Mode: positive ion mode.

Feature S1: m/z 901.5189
81.0701 ... 9.8% C6H9+; 83.0858 ... 9.1% C6H11+; 93.0699 ... 3.8%; 95.0856 ... 9.4% C7H11+; 97.1013 ... 3.2%; 109.1009 ... 3.7%; 121.1013 ... 5.5% C9H13+; 149.1332 ... 3.1%; 155.0104 ... 3.4%; 291.0028 ... 4.8% C6H13O9P2+; 311.2576 ... 100.0% C19H35O3+; 325.2727 ... 28.5% C20H37O3+; 339.2899 ... 84.7% C21H39O3+; 509.5241 ... 3.0%; 801.1721 ... 3.1%
Best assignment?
Likely formula C43H82O15P2 ([M+H]+, ion C43H83O15P2+). Likely class: Glycerophospholipids. Confidence 0.83. Retention 279 s.
Candidates for C43H82O15P2 [M+H]+, with the chance of each: 0.22 CCCCCCC=CCCCCCCCC(=O)OCC(O)COP(=O)(O)OCC(O)COP(=O)(O)OCC(O)COC(=O)CCCCCCCC=CCCCCCCCC; 0.78 other

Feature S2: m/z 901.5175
81.0701 ... 8.9% C6H9+; 83.0858 ... 8.7% C6H11+; 93.0699 ... 4.1% C7H9+; 95.0856 ... 10.7% C7H11+; 97.1014 ... 6.0% C7H13+; 98.9843 ... 4.1% H4O4P+; 107.0856 ... 3.3%; 109.1013 ... 4.9% C8H13+; 121.1012 ... 7.6% C9H13+; 135.1170 ... 6.7% C10H15+; 149.1333 ... 3.1%; 155.0108 ... 6.6% C3H8O5P+; 311.2577 ... 100.0% C19H35O3+; 325.2738 ... 26.7% C20H37O3+; 339.2901 ... 90.5% C21H39O3+
Identity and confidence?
Tentative composition C43H83O15P2+. Likely class: Glycerophospholipids. Confidence 0.83. Retention 301 s.

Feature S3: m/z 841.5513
86.0602 ... 34.0% C4H8NO+; 87.0794 ... 4.5%; 112.0871 ... 15.0% C5H10N3+; 113.0712 ... 14.9% C5H9N2O+; 114.0548 ... 5.4% C5H8NO2+; 115.0869 ... 9.4% C5H11N2O+; 131.0818 ... 10.3% C5H11N2O2+; 157.1091 ... 3.1% C6H13N4O+; 158.0925 ... 8.7% C6H12N3O2+; 175.1196 ... 9.8% C6H15N4O2+; 271.1415 ... 3.2%; 298.1494 ... 1.5% C11H24NO8+; 327.2889 ... 6.5%; 397.3076 ... 3.2%; 525.4147 ... 5.5%; 553.4083 ... 10.2%; 571.4201 ... 7.1%; 841.5516 ... 100.0% precursor
Annotation?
Likely formula C39H72N10O10 ([M+H]+, ion C39H73N10O10+). Likely class: Carboxylic acids and derivatives. Confidence 0.86. Retention 287 s.
Candidates for C39H72N10O10 [M+H]+, with the chance of each: 0.08 CCCCCCCCCCCCCCCC(=O)NC(CCCN(O)C=O)C(=O)NC(CCCNC(=N)N)C(=O)N(O)CCCC1NC(=O)C(CCCN(O)C=O)NC1=O (in silico); 0.03 CC(C)CCCCCCCCCCCCC(=O)NC(CCCN(O)C=O)C(=O)NC(CCCNC(=N)N)C(=O)N(O)CCCC1NC(=O)C(CCCN(O)C=O)NC1=O (in silico); 0.89 other

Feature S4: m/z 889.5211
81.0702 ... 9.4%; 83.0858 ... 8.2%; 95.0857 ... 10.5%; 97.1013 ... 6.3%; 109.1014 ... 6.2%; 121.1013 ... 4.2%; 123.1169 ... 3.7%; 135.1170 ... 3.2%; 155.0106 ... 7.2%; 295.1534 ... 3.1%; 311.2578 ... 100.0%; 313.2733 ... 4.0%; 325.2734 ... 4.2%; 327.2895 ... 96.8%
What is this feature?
Fragments with one fitting formula: 109.1014 C8H13+, 97.1013 C7H13+, 95.0857 C7H11+, 83.0858 C6H11+, 81.0702 C6H9+. Retention 309 s.

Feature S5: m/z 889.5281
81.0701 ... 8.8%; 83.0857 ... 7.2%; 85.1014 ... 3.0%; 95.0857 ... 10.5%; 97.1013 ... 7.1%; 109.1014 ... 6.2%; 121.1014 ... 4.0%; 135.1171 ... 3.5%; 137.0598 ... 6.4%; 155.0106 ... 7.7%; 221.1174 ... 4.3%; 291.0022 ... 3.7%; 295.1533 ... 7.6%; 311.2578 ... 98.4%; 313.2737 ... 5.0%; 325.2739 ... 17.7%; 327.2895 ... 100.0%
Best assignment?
Fragments with one fitting formula: 109.1014 C8H13+, 97.1013 C7H13+, 95.0857 C7H11+, 83.0857 C6H11+, 81.0701 C6H9+. Retention 305 s.

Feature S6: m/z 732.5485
87.0442 ... 3.5%; 89.0598 ... 3.7%; 99.0806 ... 6.0% C6H11O+; 101.0961 ... 5.2% C6H13O+; 115.0756 ... 16.4% C6H11O2+; 117.0911 ... 100.0% C6H13O2+; 175.1331 ... 43.4% C9H19O3+; 233.1749 ... 13.2% C12H25O4+; 291.2149 ... 5.0%; 447.3493 ... 8.0%
Which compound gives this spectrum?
[M+NH4]+ of C36H74O13, probably PPG (12), CC(O)COC(C)COC(C)COC(C)COC(C)COC(C)COC(C)COC(C)COC(C)COC(C)COC(C)COC(C)CO. Likely class: Organooxygen compounds. Confidence 0.89. Retention 297 s.
Candidates for C36H74O13 [M+NH4]+, with the chance of each: 0.89 PPG (12), CC(O)COC(C)COC(C)COC(C)COC(C)COC(C)COC(C)COC(C)COC(C)COC(C)COC(C)COC(C)CO; 0.11 other

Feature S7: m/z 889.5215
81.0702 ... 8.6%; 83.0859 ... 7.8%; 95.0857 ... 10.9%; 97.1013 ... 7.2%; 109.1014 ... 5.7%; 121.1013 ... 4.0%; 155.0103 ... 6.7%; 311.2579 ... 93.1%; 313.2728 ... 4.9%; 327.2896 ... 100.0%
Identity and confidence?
Fragments with one fitting formula: 109.1014 C8H13+, 97.1013 C7H13+, 95.0857 C7H11+, 83.0859 C6H11+, 81.0702 C6H9+. Retention 286 s.

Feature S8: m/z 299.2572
81.0702 ... 21.4% C6H9+; 83.0858 ... 17.0% C6H11+; 85.1014 ... 9.7% C6H13+; 95.0857 ... 28.4% C7H11+; 97.1014 ... 11.7% C7H13+; 107.0858 ... 8.2% C8H11+; 109.1013 ... 17.2% C8H13+; 111.1171 ... 7.3% C8H15+; 116.0531 ... 8.1%; 118.0487 ... 7.7%; 123.1170 ... 8.1% C9H15+; 172.1158 ... 17.3%; 174.1111 ... 14.2%; 211.1485 ... 17.1%; 253.1952 ... 32.4%; 263.2008 ... 13.6%; 282.2797 ... 15.6%; 299.2578 ... 100.0% precursor
Identity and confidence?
Likely formula C18H34O3 ([M+H]+, ion C18H35O3+). Confidence 0.72. Retention 298 s.
Candidates for C18H34O3 [M+H]+, with the chance of each: 0.09 FA 18:1+1O, CCCCCCCCC1OC1CCCCCCCC(=O)O; 0.04 9-Oxooctadecanoic acid, CCCCCCCCCC(=O)CCCCCCCC(=O)O; 0.87 other

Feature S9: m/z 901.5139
81.0702 ... 9.7% C6H9+; 83.0858 ... 9.4% C6H11+; 93.0700 ... 4.0%; 95.0857 ... 10.8% C7H11+; 97.1014 ... 7.6% C7H13+; 98.9843 ... 3.7%; 109.1013 ... 4.8% C8H13+; 111.1171 ... 3.2%; 121.1012 ... 5.9% C9H13+; 135.1171 ... 6.7% C10H15+; 155.0105 ... 6.2% C3H8O5P+; 311.2577 ... 100.0% C19H35O3+; 325.2740 ... 24.2% C20H37O3+; 339.2900 ... 91.1% C21H39O3+
Identity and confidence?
Tentative composition C43H83O15P2+. Likely class: Glycerophospholipids. Confidence 0.89. Retention 305 s.

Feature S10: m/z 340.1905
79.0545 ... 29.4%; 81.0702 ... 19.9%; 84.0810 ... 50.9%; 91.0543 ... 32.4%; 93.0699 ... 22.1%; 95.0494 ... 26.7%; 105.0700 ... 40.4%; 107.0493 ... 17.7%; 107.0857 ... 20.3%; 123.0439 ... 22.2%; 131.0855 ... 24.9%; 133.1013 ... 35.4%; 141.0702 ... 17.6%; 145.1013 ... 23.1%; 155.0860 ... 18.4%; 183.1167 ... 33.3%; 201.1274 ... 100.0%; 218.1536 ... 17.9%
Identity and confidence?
Tentative formulas, best first: C21H26NO3+ (score 0.83, explains 100%). The first would be C21H25NO3 as [M+H]+. Assuming C21H26NO3+: peaks explained: 218.1536 C14H20NO+, 201.1274 C14H17O+, 183.1167 C14H15+, 155.0860 C12H11+, 145.1013 C11H13+, 141.0702 C11H9+, 133.1013 C10H13+, 131.0855 C10H11+, 123.0439 C7H7O2+, 107.0857 C8H11+, 107.0493 C7H7O+, 105.0700 C8H9+, 95.0494 C6H7O+, 93.0699 C7H9+, 91.0543 C7H7+, 84.0810 C5H10N+, 81.0702 C6H9+, 79.0545 C6H7+. Retention 260 s.

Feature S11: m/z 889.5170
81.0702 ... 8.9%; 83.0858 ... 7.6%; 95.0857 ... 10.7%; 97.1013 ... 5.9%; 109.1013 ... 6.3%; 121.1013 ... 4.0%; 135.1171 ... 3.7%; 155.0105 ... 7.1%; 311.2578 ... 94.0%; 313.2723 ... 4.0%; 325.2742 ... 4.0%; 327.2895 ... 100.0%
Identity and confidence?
Fragments with one fitting formula: 109.1013 C8H13+, 97.1013 C7H13+, 95.0857 C7H11+, 83.0858 C6H11+, 81.0702 C6H9+. Retention 298 s.

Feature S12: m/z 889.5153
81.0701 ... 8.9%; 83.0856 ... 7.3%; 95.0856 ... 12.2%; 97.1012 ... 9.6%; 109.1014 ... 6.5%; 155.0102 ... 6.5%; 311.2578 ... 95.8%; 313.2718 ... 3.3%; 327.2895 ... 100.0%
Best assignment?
Fragments with one fitting formula: 109.1014 C8H13+, 97.1012 C7H13+, 95.0856 C7H11+, 83.0856 C6H11+, 81.0701 C6H9+. Retention 281 s.

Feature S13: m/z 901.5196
81.0702 ... 9.3% C6H9+; 83.0857 ... 11.1% C6H11+; 93.0700 ... 4.4% C7H9+; 95.0857 ... 10.0% C7H11+; 97.1013 ... 4.9% C7H13+; 107.0858 ... 3.2%; 109.1013 ... 5.1% C8H13+; 111.1170 ... 3.1%; 121.1014 ... 7.9% C9H13+; 135.1166 ... 5.9% C10H15+; 155.0110 ... 7.4% C3H8O5P+; 211.0371 ... 3.2%; 291.0026 ... 3.2%; 311.2579 ... 100.0% C19H35O3+; 325.2741 ... 24.4% C20H37O3+; 339.2902 ... 96.8% C21H39O3+; 447.2502 ... 3.1%; 475.2826 ... 3.6%
Best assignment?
Likely formula C43H82O15P2 ([M+H]+, ion C43H83O15P2+). Likely class: Glycerophospholipids. Confidence 0.83. Retention 295 s.
Candidates for C43H82O15P2 [M+H]+, with the chance of each: 0.22 CCCCCCC=CCCCCCCCC(=O)OCC(O)COP(=O)(O)OCC(O)COP(=O)(O)OCC(O)COC(=O)CCCCCCCC=CCCCCCCCC; 0.78 other

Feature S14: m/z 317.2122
81.0701 ... 13.7% C6H9+; 83.0493 ... 14.1% C5H7O+; 93.0700 ... 12.0% C7H9+; 101.0599 ... 74.0% C5H9O2+; 107.0855 ... 12.0% C8H11+; 109.1015 ... 18.9% C8H13+; 111.0442 ... 100.0% C6H7O2+; 129.0548 ... 78.2% C6H9O3+; 135.1168 ... 52.0% C10H15+; 147.0652 ... 50.9%; 153.1276 ... 65.1% C10H17O+; 171.1382 ... 38.9% C10H19O2+; 215.1442 ... 27.2% C15H19O+; 253.1942 ... 26.9% C19H25+ loss of CH2O2 + H2O; 271.2054 ... 67.2% C19H27O+ loss of CH2O2; 281.1754 ... 19.7%; 299.1971 ... 14.0%; 317.2107 ... 64.6% precursor
Identity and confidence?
Tentative composition C20H29O3+. A better scan would help confirm this. Confidence 0.66. Retention 254 s.

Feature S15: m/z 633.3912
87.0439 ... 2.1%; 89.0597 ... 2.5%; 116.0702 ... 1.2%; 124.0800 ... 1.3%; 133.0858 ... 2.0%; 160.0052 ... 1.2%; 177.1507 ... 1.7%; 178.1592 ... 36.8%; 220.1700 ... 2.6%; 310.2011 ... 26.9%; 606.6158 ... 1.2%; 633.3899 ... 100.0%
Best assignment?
Tentative formulas, best first: C38H53N2O6+ (score 0.11, explains 75%). Fragments with one fitting formula: 89.0597 C4H9O2+, 87.0439 C4H7O2+. Retention 259 s.

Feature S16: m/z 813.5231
86.0603 ... 31.1% C4H8NO+; 112.0867 ... 6.9% C5H10N3+; 113.0711 ... 7.6% C5H9N2O+; 115.0865 ... 6.5% C5H11N2O+; 131.0813 ... 12.7% C5H11N2O2+; 158.0916 ... 4.4%; 168.8617 ... 3.2%; 175.1189 ... 6.1% C6H15N4O2+; 273.1628 ... 3.3%; 525.3781 ... 7.3%; 543.3832 ... 5.4%; 672.9377 ... 3.6%; 756.8599 ... 3.3%; 813.5211 ... 100.0% precursor
Best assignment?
Tentative composition C37H69N10O10+. Confidence 0.51. Retention 262 s.

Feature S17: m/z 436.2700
95.0857 ... 4.3% C7H11+; 121.1013 ... 7.0% C9H13+; 135.1170 ... 3.1%; 147.1172 ... 4.2% C11H15+; 173.1327 ... 4.8% C13H17+; 175.1485 ... 3.3%; 193.1225 ... 4.9% C12H17O2+; 219.1385 ... 4.3% C14H19O2+; 273.1484 ... 6.8% C17H21O3+; 281.2261 ... 11.3% C21H29+; 309.2209 ... 20.3% C22H29O+; 327.2320 ... 54.2% C22H31O2+; 337.2163 ... 9.5% C23H29O2+ loss of CH9NO4; 355.2274 ... 100.0% C23H31O3+ loss of CH7NO3; 373.2380 ... 49.3% C23H33O4+ loss of CH5NO2; 383.2228 ... 8.3% C24H31O4+ loss of 2 H2O + NH3; 401.2329 ... 89.8% C24H33O5+ loss of H2O + NH3; 419.2433 ... 14.3% C24H35O6+ loss of NH3
Identity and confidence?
[M+NH4]+ of C24H34O6; a weak lead is CC(C)C1=CC23CCC4C(C)(C(=O)O)CCCC4(C)C2CC1C(C(=O)O)C3C(=O)O or something close to it. Confidence 0.51. Retention 283 s.
Candidates for C24H34O6 [M+NH4]+, with the chance of each: 0.36 CC(C)C1=CC23CCC4C(C)(C(=O)O)CCCC4(C)C2CC1C(C(=O)O)C3C(=O)O; 0.06 CC(C)C1=CC23CCC4C(C)(C(=O)O)CCCC4(C)C2CC1C(OC=O)C3C(=O)O; 0.04 CC(C)C12C=C3C(CC4C(C)(C(=O)O)CCCC4(C)C3CC1)C(C(=O)O)C2C(=O)O; 0.54 other

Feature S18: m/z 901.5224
81.0702 ... 12.3% C6H9+; 83.0858 ... 12.0% C6H11+; 95.0857 ... 10.9% C7H11+; 97.1014 ... 8.9% C7H13+; 109.1014 ... 6.3% C8H13+; 121.1012 ... 7.6% C9H13+; 123.1171 ... 4.5% C9H15+; 135.1170 ... 6.0% C10H15+; 149.1327 ... 3.4%; 155.0107 ... 7.1% C3H8O5P+; 299.2572 ... 4.5% C18H35O3+; 311.2578 ... 100.0% C19H35O3+; 325.2736 ... 25.2% C20H37O3+; 339.2900 ... 95.9% C21H39O3+; 401.2063 ... 3.5%; 419.2166 ... 18.1%; 447.2503 ... 4.3% C22H40O7P+; 462.2598 ... 16.8%
What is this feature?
Likely formula C43H82O15P2 ([M+H]+, ion C43H83O15P2+). Likely class: Glycerophospholipids. Confidence 0.82. Retention 298 s.
Candidates for C43H82O15P2 [M+H]+, with the chance of each: 0.22 CCCCCCC=CCCCCCCCC(=O)OCC(O)COP(=O)(O)OCC(O)COP(=O)(O)OCC(O)COC(=O)CCCCCCCC=CCCCCCCCC; 0.78 other

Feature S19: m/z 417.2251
81.0703 ... 8.2% C6H9+; 95.0854 ... 12.9% C7H11+; 121.1016 ... 7.3% C9H13+; 151.8636 ... 7.3%; 173.1323 ... 10.9% C13H17+; 199.1487 ... 5.8% C15H19+; 220.9604 ... 6.1%; 265.0121 ... 6.3%; 307.2048 ... 40.6% C22H27O+; 325.2169 ... 33.2% C22H29O2+ loss of C2H4O4; 335.1999 ... 23.9% C23H27O2+ loss of CH6O4; 353.2121 ... 100.0% C23H29O3+ loss of CH2O2 + H2O; 371.2229 ... 41.7% C23H31O4+ loss of CH2O2; 399.2177 ... 12.4% C24H31O5+ loss of H2O
Identity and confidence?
Likely formula C24H32O6 ([M+H]+, ion C24H33O6+). Confidence 0.88. Retention 272 s.
Candidates for C24H32O6 [M+H]+, with the chance of each: 0.37 Okilactomycin, C=C1C(=O)C2(C)C(=O)OC34CC(C)C(C(=O)O)=CC3CCCC(C)CC(C)C1OC24; 0.03 CC1CCCC2C=C(C(=O)O)C(C)CC23OC(=O)C2(C)C(=O)C(=O)C(CC23)C(C)C1; 0.60 other

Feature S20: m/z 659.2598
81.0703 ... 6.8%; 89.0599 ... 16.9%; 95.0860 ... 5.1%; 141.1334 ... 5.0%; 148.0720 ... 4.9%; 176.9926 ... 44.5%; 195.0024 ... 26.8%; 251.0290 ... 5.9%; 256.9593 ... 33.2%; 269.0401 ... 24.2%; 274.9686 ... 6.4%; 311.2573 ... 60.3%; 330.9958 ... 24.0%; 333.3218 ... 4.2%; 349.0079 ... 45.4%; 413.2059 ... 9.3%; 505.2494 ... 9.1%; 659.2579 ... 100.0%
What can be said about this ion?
Fragments with one fitting formula: 95.0860 C7H11+, 89.0599 C4H9O2+, 81.0703 C6H9+. Retention 282 s.

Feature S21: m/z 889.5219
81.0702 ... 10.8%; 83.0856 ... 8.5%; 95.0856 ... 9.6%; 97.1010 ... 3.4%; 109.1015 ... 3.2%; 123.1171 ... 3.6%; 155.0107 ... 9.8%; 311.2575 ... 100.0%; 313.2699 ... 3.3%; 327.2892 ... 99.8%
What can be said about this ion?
Fragments with one fitting formula: 95.0856 C7H11+, 83.0856 C6H11+, 81.0702 C6H9+. Retention 272 s.

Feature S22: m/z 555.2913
81.0701 ... 19.3% C6H9+; 83.0857 ... 18.8% C6H11+; 85.1017 ... 8.1% C6H13+; 89.0599 ... 55.5% C4H9O2+; 95.0856 ... 23.8% C7H11+; 98.9843 ... 29.2% H4O4P+; 109.1015 ... 18.3% C8H13+; 133.0861 ... 32.7% C6H13O3+; 154.0865 ... 37.6%; 155.0106 ... 100.0% C3H8O5P+; 172.0971 ... 9.7%; 261.1257 ... 10.2% C12H22O4P+; 312.2596 ... 8.6%; 313.2735 ... 83.6% C19H37O3+; 325.2733 ... 18.2% C20H37O3+; 326.2766 ... 47.4%; 447.3472 ... 8.0%; 457.3083 ... 24.9%
Which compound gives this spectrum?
Likely the lipid LPI 16:0 (C25H49O12P, [M+H-H2O]+). A better scan would help confirm this. Confidence 0.75. Retention 303 s.

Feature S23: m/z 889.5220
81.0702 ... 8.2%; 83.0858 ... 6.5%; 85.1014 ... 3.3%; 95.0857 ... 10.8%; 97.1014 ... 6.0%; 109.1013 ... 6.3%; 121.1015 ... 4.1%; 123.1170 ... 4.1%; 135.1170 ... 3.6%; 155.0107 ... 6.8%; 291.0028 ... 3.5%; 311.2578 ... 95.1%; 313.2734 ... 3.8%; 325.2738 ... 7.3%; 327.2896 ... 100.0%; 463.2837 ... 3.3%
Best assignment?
Fragments with one fitting formula: 109.1013 C8H13+, 97.1014 C7H13+, 95.0857 C7H11+, 83.0858 C6H11+, 81.0702 C6H9+. Retention 304 s.

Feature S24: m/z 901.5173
81.0702 ... 10.5% C6H9+; 83.0857 ... 8.7% C6H11+; 93.0700 ... 4.2% C7H9+; 95.0857 ... 10.8% C7H11+; 97.1014 ... 7.5% C7H13+; 98.9842 ... 3.1%; 107.0859 ... 3.2%; 109.1014 ... 5.5% C8H13+; 121.1013 ... 7.9% C9H13+; 135.1169 ... 6.1% C10H15+; 155.0108 ... 7.3% C3H8O5P+; 291.0032 ... 3.6%; 311.2577 ... 100.0% C19H35O3+; 325.2737 ... 23.2% C20H37O3+; 339.2900 ... 98.7% C21H39O3+; 447.2496 ... 3.0%
Best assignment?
Tentative composition C43H83O15P2+. Likely class: Glycerophospholipids. Confidence 0.83. Retention 310 s.

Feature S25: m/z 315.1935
86.0603 ... 9.6%; 109.1010 ... 4.1% C8H13+; 115.0367 ... 3.6%; 147.0805 ... 100.0% C10H11O+; 149.0598 ... 14.6% C9H9O2+; 187.1118 ... 8.4% C13H15O+; 254.2471 ... 3.5%; 255.0651 ... 9.2%; 269.1890 ... 7.6% C19H25O+ loss of CH2O2; 271.2743 ... 3.6%; 297.1840 ... 3.7%
What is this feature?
Likely formula C20H26O3 ([M+H]+, ion C20H27O3+). Confidence 0.74. Retention 256 s.
Candidates for C20H26O3 [M+H]+, with the chance of each: 0.29 CC(C)c1ccc2c(c1)C(=O)CC1C(C)(C(=O)O)CCCC21C; 0.04 C=C(C)c1ccc2c(c1)CCC1C(C)(CCCC1(C)C(=O)O)O2; 0.03 12-Oxograndiflorenic acid, C=C1CC23CCC4C(C)(C(=O)O)CCCC4(C)C2=CC(=O)C1C3; 0.64 other

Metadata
Source: Amycolatopsis
Acquired on: Q-Exactive
Study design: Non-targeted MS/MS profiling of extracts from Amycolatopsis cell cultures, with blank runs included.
Preparation in this study: Cell culture extracts analysed by LC-MS/MS on a Q-Exactive instrument.
Method: Q-Exactive LC-MS/MS
Material: cell culture extract
Study: Amycolatopsis Extracts
Tags: Amycolatopsis, LC-MS/MS, extracts
MassIVE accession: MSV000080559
